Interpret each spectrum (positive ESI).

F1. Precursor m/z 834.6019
86.096 56 C5H12N+
125.000 73 C2H6O4P+
146.982 65
184.074 999
185.075 95
647.496 41
830.565 100
831.569 116
832.572 32
834.602 293 precursor
-> Likely the lipid PC 40:6 (C48H84NO8P, [M+H]+). A better scan would help confirm this. Confidence 0.80. Retention 689 s.

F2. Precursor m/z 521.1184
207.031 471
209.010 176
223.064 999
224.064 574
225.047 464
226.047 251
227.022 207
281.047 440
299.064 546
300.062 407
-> Reads as siloxane background ion. A better scan would help confirm this. Confidence 0.93. Retention 695 s.

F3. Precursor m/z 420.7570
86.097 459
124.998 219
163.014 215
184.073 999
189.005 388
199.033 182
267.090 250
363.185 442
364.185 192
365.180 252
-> No formula scored well. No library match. Retention 700 s.

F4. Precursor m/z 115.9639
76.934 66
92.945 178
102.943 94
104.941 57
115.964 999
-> Reads as inorganic or metal-containing ion. Confidence 0.65. Retention 701 s.

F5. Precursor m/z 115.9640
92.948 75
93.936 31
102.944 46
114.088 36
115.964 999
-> Reads as inorganic or metal-containing ion. Confidence 0.65. Retention 702 s.

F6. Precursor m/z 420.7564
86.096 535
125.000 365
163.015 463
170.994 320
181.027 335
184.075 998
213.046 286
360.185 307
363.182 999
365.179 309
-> No formula scored well. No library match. Retention 713 s.

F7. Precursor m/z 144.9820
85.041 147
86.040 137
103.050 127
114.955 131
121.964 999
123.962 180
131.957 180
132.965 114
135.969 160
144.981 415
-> Reads as inorganic or metal-containing ion. Confidence 0.80. Retention 714 s.

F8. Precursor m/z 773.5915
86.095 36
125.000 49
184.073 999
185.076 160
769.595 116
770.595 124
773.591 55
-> Best ion formula, uncertain: C43H83NO8P+. Retention 716 s.

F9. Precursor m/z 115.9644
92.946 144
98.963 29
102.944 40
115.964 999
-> Reads as inorganic or metal-containing ion. Confidence 0.80. Retention 734 s.

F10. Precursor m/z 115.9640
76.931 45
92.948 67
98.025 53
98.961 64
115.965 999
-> Reads as inorganic or metal-containing ion. Confidence 0.65. Retention 735 s.

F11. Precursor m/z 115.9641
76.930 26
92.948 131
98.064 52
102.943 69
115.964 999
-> Reads as inorganic or metal-containing ion. Confidence 0.65. Retention 736 s.

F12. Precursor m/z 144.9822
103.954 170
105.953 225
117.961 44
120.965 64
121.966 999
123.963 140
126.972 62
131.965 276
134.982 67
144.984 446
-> Reads as inorganic or metal-containing ion. Confidence 0.80. Retention 737 s.

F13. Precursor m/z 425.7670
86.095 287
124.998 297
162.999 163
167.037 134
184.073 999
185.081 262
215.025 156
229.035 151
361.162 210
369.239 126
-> No formula scored well. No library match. Retention 739 s.

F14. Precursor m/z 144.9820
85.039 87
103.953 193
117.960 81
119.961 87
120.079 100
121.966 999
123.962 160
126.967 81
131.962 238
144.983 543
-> Reads as inorganic or metal-containing ion. Confidence 0.80. Retention 740 s.

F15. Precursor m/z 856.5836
86.096 94 C5H12N+
146.982 315 C2H5NaO4P+
184.072 208
651.535 104
652.538 34
673.518 404
674.522 161
797.503 134
798.509 69 C44H74NNaO8P+ (C4H10 lost)
856.583 999 precursor
-> Tentatively the lipid PC 40:6 (C48H84NO8P, [M+Na]+). Confidence 0.56. Retention 741 s.

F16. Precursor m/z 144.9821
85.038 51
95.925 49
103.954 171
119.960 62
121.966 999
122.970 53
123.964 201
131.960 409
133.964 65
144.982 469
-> Reads as inorganic or metal-containing ion. Confidence 0.80. Retention 741 s.

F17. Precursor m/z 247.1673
114.969 38
124.087 999 C6H10N3+
125.091 83
149.097 35
165.112 70
191.101 34
205.867 36
206.140 44 C10H16N5+ (C2H3N lost)
217.891 35
235.893 36
-> Ion formula C12H19N6+; adduct and structure open. A better scan would help confirm this. Confidence 0.91. Retention 744 s.

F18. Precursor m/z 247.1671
124.087 999 C6H10N3+
125.088 93
146.098 52
148.084 105
165.114 41 C8H13N4+ (C4H6N2 lost)
205.125 38
219.081 48
247.165 309 precursor
-> Ion formula C12H19N6+; adduct and structure open. A better scan would help confirm this. Confidence 0.96. Retention 746 s.

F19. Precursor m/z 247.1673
124.055 63
124.087 999 C6H10N3+
125.095 86
126.062 45
135.116 36
148.085 114
157.074 40
163.964 58
165.110 106
231.157 34
-> Ion formula C12H19N6+; adduct and structure open. A better scan would help confirm this. Confidence 0.93. Retention 748 s.

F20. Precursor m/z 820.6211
86.096 46 C5H12N+
124.999 64 C2H6O4P+
146.982 36
184.073 999
185.078 51
816.593 84
817.592 105
818.599 89
820.622 310 precursor
-> Likely formula C48H86NO7P ([M+H]+, ion C48H87NO7P+). Class: Glycerophospholipids. A better scan would help confirm this. Confidence 0.85. Retention 751 s.

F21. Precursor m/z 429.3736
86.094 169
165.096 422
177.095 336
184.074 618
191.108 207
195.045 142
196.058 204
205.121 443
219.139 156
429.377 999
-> No formula scored well. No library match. Retention 753 s.

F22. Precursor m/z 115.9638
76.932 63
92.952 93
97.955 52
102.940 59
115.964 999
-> Reads as inorganic or metal-containing ion. Confidence 0.65. Retention 770 s.

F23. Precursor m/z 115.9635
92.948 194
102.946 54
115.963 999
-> Reads as inorganic or metal-containing ion. A better scan would help confirm this. Confidence 0.78. Retention 771 s.

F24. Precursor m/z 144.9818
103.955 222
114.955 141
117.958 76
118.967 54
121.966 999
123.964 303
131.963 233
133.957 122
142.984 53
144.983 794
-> Reads as inorganic or metal-containing ion. Confidence 0.80. Retention 773 s.

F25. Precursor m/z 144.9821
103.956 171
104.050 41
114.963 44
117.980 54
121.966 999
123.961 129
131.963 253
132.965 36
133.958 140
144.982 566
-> Reads as inorganic or metal-containing ion. Confidence 0.80. Retention 774 s.

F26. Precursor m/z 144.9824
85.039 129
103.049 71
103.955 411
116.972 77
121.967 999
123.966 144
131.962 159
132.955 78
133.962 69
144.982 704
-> Reads as inorganic or metal-containing ion. Confidence 0.80. Retention 775 s.

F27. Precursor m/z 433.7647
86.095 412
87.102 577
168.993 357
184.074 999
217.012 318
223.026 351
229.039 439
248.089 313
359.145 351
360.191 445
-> No formula scored well. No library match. Retention 785 s.

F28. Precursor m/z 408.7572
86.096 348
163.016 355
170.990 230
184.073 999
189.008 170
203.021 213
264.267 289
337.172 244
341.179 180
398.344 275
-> No formula scored well. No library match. Retention 788 s.

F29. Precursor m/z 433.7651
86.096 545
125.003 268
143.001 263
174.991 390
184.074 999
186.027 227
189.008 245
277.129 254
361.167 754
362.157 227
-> No formula scored well. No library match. Retention 789 s.

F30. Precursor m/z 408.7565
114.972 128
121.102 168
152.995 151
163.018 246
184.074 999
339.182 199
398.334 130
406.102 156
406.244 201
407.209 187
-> No formula scored well. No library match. Retention 789 s.

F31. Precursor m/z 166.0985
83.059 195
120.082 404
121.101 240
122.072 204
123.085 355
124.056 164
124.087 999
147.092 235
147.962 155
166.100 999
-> No formula scored well. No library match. Retention 794 s.

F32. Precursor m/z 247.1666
124.087 999 C6H10N3+
125.090 47
148.091 45
161.957 50
163.088 54
164.955 52
165.114 47 C8H13N4+ (C4H6N2 lost)
188.084 59
228.248 44
247.166 140 precursor
-> Best ion formula, uncertain: C12H19N6+. A better scan would help confirm this. Confidence 0.90. Retention 796 s.

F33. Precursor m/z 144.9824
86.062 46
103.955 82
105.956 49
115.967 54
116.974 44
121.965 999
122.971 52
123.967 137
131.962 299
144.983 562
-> Reads as inorganic or metal-containing ion. Confidence 0.80. Retention 806 s.

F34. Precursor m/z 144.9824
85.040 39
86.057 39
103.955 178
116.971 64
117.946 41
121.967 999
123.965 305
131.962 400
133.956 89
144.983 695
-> Reads as inorganic or metal-containing ion. Confidence 0.80. Retention 808 s.

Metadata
Instrument: maXis 4G
Run type: blank
Title: Nobel twin study blood plasma
Tags: blood, serum, twins, NAFLD, Cirrhosis
